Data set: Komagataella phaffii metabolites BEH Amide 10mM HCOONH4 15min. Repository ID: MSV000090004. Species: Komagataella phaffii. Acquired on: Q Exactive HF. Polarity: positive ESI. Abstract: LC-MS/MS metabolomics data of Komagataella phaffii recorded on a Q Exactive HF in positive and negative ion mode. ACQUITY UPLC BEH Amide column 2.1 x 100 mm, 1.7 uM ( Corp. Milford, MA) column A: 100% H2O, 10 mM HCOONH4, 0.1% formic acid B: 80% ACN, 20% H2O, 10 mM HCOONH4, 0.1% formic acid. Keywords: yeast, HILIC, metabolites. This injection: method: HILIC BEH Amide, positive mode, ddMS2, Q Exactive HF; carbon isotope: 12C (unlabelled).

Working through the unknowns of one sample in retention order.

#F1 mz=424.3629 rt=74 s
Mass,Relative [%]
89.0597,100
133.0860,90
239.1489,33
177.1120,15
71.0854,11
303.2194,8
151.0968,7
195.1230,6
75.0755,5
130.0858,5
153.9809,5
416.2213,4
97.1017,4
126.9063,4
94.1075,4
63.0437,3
Likely Laureth-5, CCCCCCCCCCCCOCCOCCOCCOCCOCCO or a close isomer (C22H46O6, [M+NH4]+).
Chance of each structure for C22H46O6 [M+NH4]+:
Laureth-5, CCCCCCCCCCCCOCCOCCOCCOCCOCCO 0.24
CCCCCCCCCCC(C)OCCOCCOCCOCCOCCO 0.17
CCCCCCCCCC(CC)OCCOCCOCCOCCOCCO 0.09
CCCCCCCC(CCCC)OCCOCCOCCOCCOCCO 0.04
none of these 0.46
Assigned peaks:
71.0854 = C5H11+
97.1017 = C7H13+
151.0968 = C6H15O4+
195.1230 = C8H19O5+
239.1489 = C10H23O6+

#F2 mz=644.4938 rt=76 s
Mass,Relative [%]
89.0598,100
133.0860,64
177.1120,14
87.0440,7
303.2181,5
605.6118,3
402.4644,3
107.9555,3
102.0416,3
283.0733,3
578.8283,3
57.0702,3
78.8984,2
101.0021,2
C32H70NO11+; most likely C32H66O11 as [M+NH4]+. No structure assigned. Likely class: Organooxygen compounds.
Chance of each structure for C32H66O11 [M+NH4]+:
CCCCCCCCCCCCOCCOCCOCCOCCOCCOCCOCCOCCOCCOCCO 0.20
CC(C)CC(C)CC(CC(C)C)OCCOCCOCCOCCOCCOCCOCCOCCOCCOCCO 0.06
CCCCCCCCCCC(C)OCCOCCOCCOCCOCCOCCOCCOCCOCCOCCO (in silico) 0.04
none of these 0.70
Assigned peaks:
87.0440 = C4H7O2+
89.0598 = C4H9O2+
133.0860 = C6H13O3+
177.1120 = C8H17O4+

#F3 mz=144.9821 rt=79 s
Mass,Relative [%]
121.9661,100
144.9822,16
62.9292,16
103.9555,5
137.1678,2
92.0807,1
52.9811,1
Reads as inorganic or metal-containing ion.

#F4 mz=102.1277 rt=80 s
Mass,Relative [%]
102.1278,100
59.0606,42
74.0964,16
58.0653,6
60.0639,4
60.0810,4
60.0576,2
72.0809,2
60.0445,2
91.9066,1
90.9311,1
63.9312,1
Composition C6H16N+; not identified further.

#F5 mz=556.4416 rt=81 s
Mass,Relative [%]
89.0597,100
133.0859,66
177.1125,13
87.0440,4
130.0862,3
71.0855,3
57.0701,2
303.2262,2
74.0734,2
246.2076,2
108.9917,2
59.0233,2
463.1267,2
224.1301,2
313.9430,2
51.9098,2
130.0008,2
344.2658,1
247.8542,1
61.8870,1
[M+NH4]+ of C28H58O9; a weak lead is Octaethylene glycol monododecyl ether, CCCCCCCCCCCCOCCOCCOCCOCCOCCOCCOCCOCCO or something close to it.
Chance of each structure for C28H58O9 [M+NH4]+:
Octaethylene glycol monododecyl ether, CCCCCCCCCCCCOCCOCCOCCOCCOCCOCCOCCOCCO 0.41
none of these 0.59
Assigned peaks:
87.0440 = C4H7O2+
89.0597 = C4H9O2+
133.0859 = C6H13O3+
177.1125 = C8H17O4+

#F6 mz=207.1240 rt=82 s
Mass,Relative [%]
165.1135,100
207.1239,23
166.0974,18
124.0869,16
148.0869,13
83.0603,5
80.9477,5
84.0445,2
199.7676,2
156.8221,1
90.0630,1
C10H15N4O+; most likely C10H14N4O as [M+H]+. No structure assigned.
Assigned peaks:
83.0603 = C4H7N2+
124.0869 = C6H10N3+ (loss of C4H5NO)
148.0869 = C8H10N3+ (loss of C2H5NO)
165.1135 = C8H13N4+ (loss of C2H2O)
166.0974 = C8H12N3O+ (loss of C2H3N)
207.1239 = C10H15N4O+ precursor

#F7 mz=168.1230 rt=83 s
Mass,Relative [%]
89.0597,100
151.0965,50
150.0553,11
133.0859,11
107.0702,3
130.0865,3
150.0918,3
[M+NH4]+ of C6H14O4, probably Triethylene glycol, OCCOCCOCCO.
Chance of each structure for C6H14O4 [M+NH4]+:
Triethylene glycol, OCCOCCOCCO 0.81
none of these 0.19
Assigned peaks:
89.0597 = C4H9O2+ from *CCOCCO
133.0859 = C6H13O3+ (loss of H2O + NH3)
151.0965 = C6H15O4+ (loss of NH3)

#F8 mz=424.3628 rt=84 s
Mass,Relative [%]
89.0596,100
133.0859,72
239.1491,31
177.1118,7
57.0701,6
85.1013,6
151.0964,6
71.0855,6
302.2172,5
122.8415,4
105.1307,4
Likely Laureth-5, CCCCCCCCCCCCOCCOCCOCCOCCOCCO or a close isomer (C22H46O6, [M+NH4]+). Likely class: Organooxygen compounds.
Chance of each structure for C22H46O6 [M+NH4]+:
Laureth-5, CCCCCCCCCCCCOCCOCCOCCOCCOCCO 0.24
CCCCCCCCCCC(C)OCCOCCOCCOCCOCCO 0.17
CCCCCCCCCC(CC)OCCOCCOCCOCCOCCO 0.09
CCCCCCCC(CCCC)OCCOCCOCCOCCOCCO 0.04
none of these 0.46
Assigned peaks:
57.0701 = C4H9+
71.0855 = C5H11+
85.1013 = C6H13+
151.0964 = C6H15O4+
239.1491 = C10H23O6+

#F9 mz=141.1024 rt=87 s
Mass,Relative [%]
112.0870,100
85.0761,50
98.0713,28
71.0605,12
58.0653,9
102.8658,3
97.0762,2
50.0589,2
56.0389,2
C7H13N2O+; most likely C7H12N2O as [M+H]+. No structure assigned.

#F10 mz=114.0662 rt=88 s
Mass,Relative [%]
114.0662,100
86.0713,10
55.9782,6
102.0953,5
C4H8N3O+; most likely C4H7N3O as [M+H]+. No structure assigned.

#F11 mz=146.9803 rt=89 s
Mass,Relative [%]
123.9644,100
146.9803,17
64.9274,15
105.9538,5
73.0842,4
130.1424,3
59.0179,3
Probably not a sample metabolite as such: magnesium adduct ion, MgC2H4N2O2Cl+.

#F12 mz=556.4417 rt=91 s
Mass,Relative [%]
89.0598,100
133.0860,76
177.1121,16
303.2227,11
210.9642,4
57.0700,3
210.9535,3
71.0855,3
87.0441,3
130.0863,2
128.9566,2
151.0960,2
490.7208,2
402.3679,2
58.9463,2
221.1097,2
[M+NH4]+ of C28H58O9; a weak lead is Octaethylene glycol monododecyl ether, CCCCCCCCCCCCOCCOCCOCCOCCOCCOCCOCCOCCO or something close to it. Likely class: Organooxygen compounds.
Chance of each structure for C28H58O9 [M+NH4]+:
Octaethylene glycol monododecyl ether, CCCCCCCCCCCCOCCOCCOCCOCCOCCOCCOCCOCCO 0.41
none of these 0.59
Assigned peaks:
89.0598 = C4H9O2+
133.0860 = C6H13O3+
177.1121 = C8H17O4+

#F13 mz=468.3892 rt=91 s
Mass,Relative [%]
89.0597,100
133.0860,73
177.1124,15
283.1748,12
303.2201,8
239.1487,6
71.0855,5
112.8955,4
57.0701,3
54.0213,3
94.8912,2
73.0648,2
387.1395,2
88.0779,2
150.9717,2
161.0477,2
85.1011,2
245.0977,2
C24H54NO7+; most likely C24H50O7 as [M+NH4]+. No structure assigned.
Chance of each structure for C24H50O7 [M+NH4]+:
Hexaethylene glycol monododecyl ether, CCCCCCCCCCCCOCCOCCOCCOCCOCCOCCO 0.09
CCCCCCCCCCC(C)OCCOCCOCCOCCOCCOCCO (in silico) 0.05
CCCCCCCC(CCCC)OCCOCCOCCOCCOCCOCCO 0.04
none of these 0.82
Assigned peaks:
71.0855 = C5H11+
239.1487 = C10H23O6+
283.1748 = C12H27O7+

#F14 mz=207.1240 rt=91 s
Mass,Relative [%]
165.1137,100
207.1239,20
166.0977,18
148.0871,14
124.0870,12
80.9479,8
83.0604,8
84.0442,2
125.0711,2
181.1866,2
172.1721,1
C10H15N4O+; most likely C10H14N4O as [M+H]+. No structure assigned.
Assigned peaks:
83.0604 = C4H7N2+
124.0870 = C6H10N3+ (loss of C4H5NO)
148.0871 = C8H10N3+ (loss of C2H5NO)
165.1137 = C8H13N4+ (loss of C2H2O)
166.0977 = C8H12N3O+ (loss of C2H3N)
207.1239 = C10H15N4O+ precursor

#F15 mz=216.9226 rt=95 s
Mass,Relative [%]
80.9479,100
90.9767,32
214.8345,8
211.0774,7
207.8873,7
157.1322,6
Reads as inorganic or metal-containing ion.

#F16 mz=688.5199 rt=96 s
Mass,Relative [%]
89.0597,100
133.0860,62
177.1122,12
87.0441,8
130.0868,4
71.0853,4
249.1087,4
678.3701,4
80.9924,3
C34H74NO12+; most likely C34H70O12 as [M+NH4]+. No structure assigned.
Chance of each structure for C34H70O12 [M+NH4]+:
CCCCCCCCCCCCOCCOCCOCCOCCOCCOCCOCCOCCOCCOCCOCCO 0.19
CCCCCCCCCCC(C)OCCOCCOCCOCCOCCOCCOCCOCCOCCOCCOCCO (in silico) 0.04
none of these 0.77
Assigned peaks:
71.0853 = C5H11+
87.0441 = C4H7O2+
89.0597 = C4H9O2+
133.0860 = C6H13O3+
177.1122 = C8H17O4+

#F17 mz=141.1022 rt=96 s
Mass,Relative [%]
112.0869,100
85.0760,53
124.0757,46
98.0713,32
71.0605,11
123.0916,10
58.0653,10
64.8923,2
C7H13N2O+; most likely C7H12N2O as [M+H]+. No structure assigned.

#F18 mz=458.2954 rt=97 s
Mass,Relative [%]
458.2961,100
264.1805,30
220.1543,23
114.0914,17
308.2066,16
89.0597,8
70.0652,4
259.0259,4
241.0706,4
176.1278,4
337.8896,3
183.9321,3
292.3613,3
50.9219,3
C20H44NO10+; most likely C20H43NO10 as [M+H]+. No structure assigned.
Chance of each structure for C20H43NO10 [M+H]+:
OCCOCCOCCOCCNCCOCCOCCOCCOCCOCCO 0.26
OCCOCCOCCOCCN(CCOCCOCCO)CCOCCOCCO (in silico) 0.03
OCCOCCOCCOCCN(CCOCCO)CCOCCOCCOCCO (in silico) 0.03
none of these 0.68
Assigned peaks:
70.0652 = C4H8N+
89.0597 = C4H9O2+
114.0914 = C6H12NO+
176.1278 = C8H18NO3+
220.1543 = C10H22NO4+
241.0706 = C11H13O6+
264.1805 = C12H26NO5+
308.2066 = C14H30NO6+
458.2961 = C20H44NO10+ precursor

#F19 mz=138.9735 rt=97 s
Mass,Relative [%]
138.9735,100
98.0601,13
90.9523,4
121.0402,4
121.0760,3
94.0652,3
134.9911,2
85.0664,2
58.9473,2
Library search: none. Formula: undetermined.
